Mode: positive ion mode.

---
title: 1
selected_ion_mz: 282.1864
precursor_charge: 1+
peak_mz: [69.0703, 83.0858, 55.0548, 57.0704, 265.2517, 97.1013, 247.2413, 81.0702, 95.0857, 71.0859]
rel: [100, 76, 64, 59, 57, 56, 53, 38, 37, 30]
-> By mass alone: 97.1013 C7H13+, 95.0857 C7H11+, 83.0858 C6H11+, 81.0702 C6H9+, 71.0859 C5H11+, 69.0703 C5H9+, 57.0704 C4H9+, 55.0548 C4H7+. The spectrum may be mixed. tR 393 s. Collision energy 40.

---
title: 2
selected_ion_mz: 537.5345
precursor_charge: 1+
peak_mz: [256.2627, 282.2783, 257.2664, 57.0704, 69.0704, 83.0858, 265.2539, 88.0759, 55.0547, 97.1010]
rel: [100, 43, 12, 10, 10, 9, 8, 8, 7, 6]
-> Composition C34H69N2O2+; not identified further. tR 395 s. Collision energy 40.

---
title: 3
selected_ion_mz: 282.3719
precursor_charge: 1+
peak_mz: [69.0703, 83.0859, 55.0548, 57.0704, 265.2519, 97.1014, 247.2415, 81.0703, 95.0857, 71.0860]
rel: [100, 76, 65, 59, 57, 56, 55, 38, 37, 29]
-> By mass alone: 81.0703 C6H9+, 71.0860 C5H11+, 69.0703 C5H9+, 57.0704 C4H9+, 55.0548 C4H7+. The spectrum may be mixed. tR 397 s. Collision energy 40.

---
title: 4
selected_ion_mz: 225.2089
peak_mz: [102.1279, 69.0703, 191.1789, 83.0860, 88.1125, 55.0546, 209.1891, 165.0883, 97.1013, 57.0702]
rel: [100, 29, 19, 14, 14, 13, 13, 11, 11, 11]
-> By mass alone: 102.1279 C6H16N+, 88.1125 C5H14N+. tR 404 s. Collision energy 40.

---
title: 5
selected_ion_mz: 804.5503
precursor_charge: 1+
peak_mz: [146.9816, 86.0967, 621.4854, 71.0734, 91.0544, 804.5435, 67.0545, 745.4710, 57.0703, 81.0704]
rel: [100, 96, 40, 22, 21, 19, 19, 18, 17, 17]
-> A weak lead: PC 36:4, C44H80NO8P, [M+Na]+. Estimated probability 0.58. tR 410 s. Collision energy 40.
Peak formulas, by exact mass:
- 804.5435 C44H80NNaO8P+ (precursor)
- 146.9816 C2H5NaO4P+
- 91.0544 C7H7+
- 86.0967 C5H12N+
- 81.0704 C6H9+
- 67.0545 C5H7+
- 57.0703 C4H9+

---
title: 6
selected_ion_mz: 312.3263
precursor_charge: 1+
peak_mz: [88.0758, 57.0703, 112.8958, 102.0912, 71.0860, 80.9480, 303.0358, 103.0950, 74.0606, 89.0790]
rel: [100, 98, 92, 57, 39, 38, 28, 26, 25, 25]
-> Likely formula C20H41NO ([M+H]+, ion C20H42NO+). Estimated probability 0.86. tR 412 s. Collision energy 40.
Peak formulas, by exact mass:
- 102.0912 C5H12NO+
- 88.0758 C4H10NO+
- 74.0606 C3H8NO+
- 71.0860 C5H11+
- 57.0703 C4H9+
Structure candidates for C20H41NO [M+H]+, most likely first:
- Icosanamide, CCCCCCCCCCCCCCCCCCCC(N)=O, p=0.12
- 3,7,11,15-tetramethylhexadecanamide, CC(C)CCCC(C)CCCC(C)CCCC(C)CC(N)=O, p=0.04
- not listed, p=0.84

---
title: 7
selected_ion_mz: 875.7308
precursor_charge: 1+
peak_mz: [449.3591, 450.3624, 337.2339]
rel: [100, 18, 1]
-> Composition C52H100NaO8+; not identified further. Class: Fatty Acyls. Estimated probability 0.98. tR 415 s. Collision energy 40.
Peak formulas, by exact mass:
- 449.3591 C26H50NaO4+

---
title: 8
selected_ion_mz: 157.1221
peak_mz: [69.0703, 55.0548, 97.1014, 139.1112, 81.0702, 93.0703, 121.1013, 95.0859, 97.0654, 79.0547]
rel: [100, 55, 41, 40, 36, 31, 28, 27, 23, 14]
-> [M+H]+ of C9H16O2; a weak lead is Delta-nonalactone, CCCCC1CCCC(=O)O1 or something close to it. Class: Lactones. Estimated probability 0.50. tR 415 s. Collision energy 40.
Peak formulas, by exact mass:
- 139.1112 C9H15O+
- 121.1013 C9H13+
- 97.1014 C7H13+
- 97.0654 C6H9O+
- 95.0859 C7H11+
- 93.0703 C7H9+
- 81.0702 C6H9+
- 79.0547 C6H7+
- 69.0703 C5H9+
- 55.0548 C4H7+
Structure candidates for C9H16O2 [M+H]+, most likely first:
- Delta-nonalactone, CCCCC1CCCC(=O)O1, p=0.28
- -Nonanolactone, CCCCCC1CCC(=O)O1, p=0.14
- 3-Methyl-4-octanolide, CCCCC1OC(=O)CC1C, p=0.05
- 4-Hydroxynonenal, CCCCCC(O)C=CC=O, p=0.03
- not listed, p=0.50

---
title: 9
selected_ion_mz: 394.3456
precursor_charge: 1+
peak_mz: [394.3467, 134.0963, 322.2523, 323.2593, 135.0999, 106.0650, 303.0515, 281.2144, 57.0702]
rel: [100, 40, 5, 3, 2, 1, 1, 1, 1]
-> Likely DODPA, CC(C)(C)CC(C)(C)c1ccc(Nc2ccc(C(C)(C)CC(C)(C)C)cc2)cc1 (C28H43N, [M+H]+). Class: Benzene and substituted derivatives. Estimated probability 0.70. tR 417 s. Collision energy 40.
Peak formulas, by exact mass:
- 394.3467 C28H44N+ (precursor)
- 322.2523 C23H32N+ (*C(C)(C)c1ccc(Nc2ccc(C(C)(C)CC(C)(C)C)cc2)cc1)
- 134.0963 C9H12N+
Structure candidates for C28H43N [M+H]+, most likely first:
- DODPA, CC(C)(C)CC(C)(C)c1ccc(Nc2ccc(C(C)(C)CC(C)(C)C)cc2)cc1, p=0.70
- CCCCCC(C)(C)c1ccc(Nc2ccc(C(C)(C)CCCCC)cc2)cc1, p=0.12
- CCC(C)(C)C(C)(C)c1ccc(Nc2ccc(C(C)(C)C(C)(C)CC)cc2)cc1, p=0.04
- not listed, p=0.14

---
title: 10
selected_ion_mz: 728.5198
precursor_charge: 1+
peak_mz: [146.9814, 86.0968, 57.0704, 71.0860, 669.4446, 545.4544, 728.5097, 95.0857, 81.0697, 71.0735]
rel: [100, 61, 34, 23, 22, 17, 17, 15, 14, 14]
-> Likely formula C38H76NO8P ([M+Na]+, ion C38H76NNaO8P+). Estimated probability 0.74. tR 422 s. Collision energy 40.
Peak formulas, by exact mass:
- 545.4544 C33H62NaO4+
- 146.9814 C2H5NaO4P+
- 95.0857 C7H11+
- 86.0968 C5H12N+
- 81.0697 C6H9+
- 71.0860 C5H11+
- 57.0704 C4H9+

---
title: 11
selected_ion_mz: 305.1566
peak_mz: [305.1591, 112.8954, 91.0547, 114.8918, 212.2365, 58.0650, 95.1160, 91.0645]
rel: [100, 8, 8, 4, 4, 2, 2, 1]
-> By mass alone: 91.0547 C7H7+, 58.0650 C3H8N+. Often a marker: 91.0547 (benzyl or tropylium); isomers are possible. tR 440 s. Collision energy 40.

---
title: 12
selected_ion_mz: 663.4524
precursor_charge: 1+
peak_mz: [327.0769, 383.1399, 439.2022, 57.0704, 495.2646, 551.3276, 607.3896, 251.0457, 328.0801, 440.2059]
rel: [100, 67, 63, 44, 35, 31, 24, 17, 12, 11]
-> By mass alone: 57.0704 C4H9+. tR 441 s. Collision energy 40.

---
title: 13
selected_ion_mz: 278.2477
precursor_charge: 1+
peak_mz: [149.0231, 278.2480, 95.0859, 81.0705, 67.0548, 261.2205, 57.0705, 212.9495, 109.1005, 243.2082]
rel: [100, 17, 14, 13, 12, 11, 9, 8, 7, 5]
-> Tentative composition C18H32NO+. Some main peaks are unassigned, so the spectrum may be mixed. tR 450 s. Collision energy 40.

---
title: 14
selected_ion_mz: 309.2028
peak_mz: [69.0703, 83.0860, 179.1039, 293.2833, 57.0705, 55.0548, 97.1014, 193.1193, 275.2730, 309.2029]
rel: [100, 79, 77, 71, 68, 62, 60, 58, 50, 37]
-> By mass alone: 97.1014 C7H13+, 83.0860 C6H11+, 69.0703 C5H9+, 57.0705 C4H9+, 55.0548 C4H7+. tR 450 s. Collision energy 40.

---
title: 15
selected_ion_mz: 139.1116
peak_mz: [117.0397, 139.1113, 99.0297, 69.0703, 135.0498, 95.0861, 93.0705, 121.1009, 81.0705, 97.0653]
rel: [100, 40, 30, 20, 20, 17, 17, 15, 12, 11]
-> Composition C9H15O+; not identified further. Some main peaks are unassigned, so the spectrum may be mixed. tR 450 s. Collision energy 40.

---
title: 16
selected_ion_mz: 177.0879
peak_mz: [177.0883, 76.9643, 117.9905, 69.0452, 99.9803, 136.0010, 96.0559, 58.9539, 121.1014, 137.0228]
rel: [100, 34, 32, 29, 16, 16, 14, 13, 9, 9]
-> Tentative composition C7H9N6+. This scan alone may not settle the call. tR 450 s. Collision energy 40.

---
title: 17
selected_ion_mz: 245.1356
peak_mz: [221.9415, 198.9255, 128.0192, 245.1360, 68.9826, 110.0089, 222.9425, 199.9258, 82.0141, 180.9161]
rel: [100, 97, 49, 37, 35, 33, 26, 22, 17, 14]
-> Unknown. The spectrum may be mixed. tR 451 s. Collision energy 40.

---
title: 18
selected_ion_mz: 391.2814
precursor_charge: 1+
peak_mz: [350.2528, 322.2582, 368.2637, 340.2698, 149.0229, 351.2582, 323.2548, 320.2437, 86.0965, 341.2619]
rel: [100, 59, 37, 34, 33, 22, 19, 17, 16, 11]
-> By mass alone: 86.0965 C5H12N+. Often a marker: 86.0965 (leucine or isoleucine immonium); isomers are possible. The spectrum may be mixed. tR 451 s. Collision energy 40.

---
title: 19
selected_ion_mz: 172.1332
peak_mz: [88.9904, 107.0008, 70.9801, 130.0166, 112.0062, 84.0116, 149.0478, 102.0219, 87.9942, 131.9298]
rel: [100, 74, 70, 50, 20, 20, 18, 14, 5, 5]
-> Likely formula C9H14O2 ([M+NH4]+, ion C9H18NO2+). Some main peaks are unassigned, so the spectrum may be mixed. The spectrum may be mixed. tR 451 s. Collision energy 40.

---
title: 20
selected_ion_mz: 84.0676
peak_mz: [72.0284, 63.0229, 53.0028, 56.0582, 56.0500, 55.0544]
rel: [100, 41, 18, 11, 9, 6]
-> By mass alone: 56.0500 C3H6N+, 55.0544 C4H7+. The spectrum may be mixed. tR 451 s. Collision energy 40.

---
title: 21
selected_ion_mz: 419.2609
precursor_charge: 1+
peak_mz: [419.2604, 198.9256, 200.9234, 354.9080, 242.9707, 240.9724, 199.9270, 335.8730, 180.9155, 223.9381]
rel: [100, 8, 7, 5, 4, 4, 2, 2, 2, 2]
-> No confident match or formula. tR 452 s. Collision energy 40.

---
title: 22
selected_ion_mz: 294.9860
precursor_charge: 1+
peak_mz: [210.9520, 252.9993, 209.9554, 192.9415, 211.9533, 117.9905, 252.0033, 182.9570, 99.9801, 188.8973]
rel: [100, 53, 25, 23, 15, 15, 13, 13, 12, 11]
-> Reads as inorganic or metal-containing ion. Estimated probability 0.80. The spectrum may be mixed. tR 455 s. Collision energy 40.

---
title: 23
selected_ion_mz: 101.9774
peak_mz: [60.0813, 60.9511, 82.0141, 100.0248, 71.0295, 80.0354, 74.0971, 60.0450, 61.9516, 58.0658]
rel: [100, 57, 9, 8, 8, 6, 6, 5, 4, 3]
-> Unknown. The spectrum may be mixed. tR 456 s. Collision energy 40.

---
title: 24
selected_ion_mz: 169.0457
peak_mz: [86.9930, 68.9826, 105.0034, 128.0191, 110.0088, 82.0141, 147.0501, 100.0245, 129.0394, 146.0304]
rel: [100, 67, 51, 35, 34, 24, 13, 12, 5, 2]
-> Reads as magnesium adduct ion (MgC5H9N2O3+). Estimated probability 0.87. tR 457 s. Collision energy 40.

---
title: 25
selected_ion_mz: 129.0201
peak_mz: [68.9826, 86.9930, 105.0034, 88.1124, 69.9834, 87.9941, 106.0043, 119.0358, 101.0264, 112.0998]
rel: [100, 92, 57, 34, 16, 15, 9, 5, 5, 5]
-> Unknown. The spectrum may be mixed. tR 458 s. Collision energy 40.

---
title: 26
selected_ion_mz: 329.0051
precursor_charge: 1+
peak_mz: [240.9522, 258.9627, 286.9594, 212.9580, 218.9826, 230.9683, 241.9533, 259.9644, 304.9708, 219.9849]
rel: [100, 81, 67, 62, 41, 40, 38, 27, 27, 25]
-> Reads as inorganic or metal-containing ion. Estimated probability 0.65. tR 459 s. Collision energy 40.

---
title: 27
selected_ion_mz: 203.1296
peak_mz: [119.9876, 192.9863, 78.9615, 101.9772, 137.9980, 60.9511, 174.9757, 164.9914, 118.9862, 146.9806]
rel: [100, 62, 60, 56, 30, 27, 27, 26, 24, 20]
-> Not annotated. The spectrum may be mixed. tR 459 s. Collision energy 40.

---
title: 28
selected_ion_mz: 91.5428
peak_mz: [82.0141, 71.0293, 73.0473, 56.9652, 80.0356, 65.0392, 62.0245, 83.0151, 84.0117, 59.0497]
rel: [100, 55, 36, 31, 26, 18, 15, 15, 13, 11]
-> Not annotated. The spectrum may be mixed. tR 469 s. Collision energy 40.

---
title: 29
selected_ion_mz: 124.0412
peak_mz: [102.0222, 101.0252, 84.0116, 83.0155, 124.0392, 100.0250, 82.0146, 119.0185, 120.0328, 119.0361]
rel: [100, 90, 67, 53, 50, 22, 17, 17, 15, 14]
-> No confident match or formula. tR 478 s. Collision energy 40.

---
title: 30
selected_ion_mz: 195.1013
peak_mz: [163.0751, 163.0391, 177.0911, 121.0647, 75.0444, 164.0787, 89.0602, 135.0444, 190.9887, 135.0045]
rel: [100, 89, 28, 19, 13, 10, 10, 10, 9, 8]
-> Likely formula C11H14O3 ([M+H]+, ion C11H15O3+). Estimated probability 0.86. tR 479 s. Collision energy 40.
Peak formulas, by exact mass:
- 177.0911 C11H13O2+
- 163.0751 C10H11O2+
- 135.0444 C8H7O2+
- 121.0647 C8H9O+
- 75.0444 C3H7O2+
Structure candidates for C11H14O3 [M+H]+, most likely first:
- 3,3-dimethoxy-1-phenylpropan-1-one, COC(CC(=O)c1ccccc1)OC, p=0.11
- 1-[3-(dimethoxymethyl)phenyl]ethanone, COC(OC)c1cccc(C(C)=O)c1, p=0.05
- 1-[4-(dimethoxymethyl)phenyl]ethanone, COC(OC)c1ccc(C(C)=O)cc1, p=0.03
- not listed, p=0.81

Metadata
Source: Homo sapiens
Instrument: Thermo Q Exactive HF-X Orbitrap
Method: positive ion mode
Strain: SNU-668 Erastin-resistant
Genotype: ESRP1 knockdown (shRNA)
Material: gastric cancer cells
Sample: sample source: siESRP1_2; chromatography: Reversed phase; ACQUITY UPLC HSS T3 (100 x 2.1 mm, 1.8 µm)
Data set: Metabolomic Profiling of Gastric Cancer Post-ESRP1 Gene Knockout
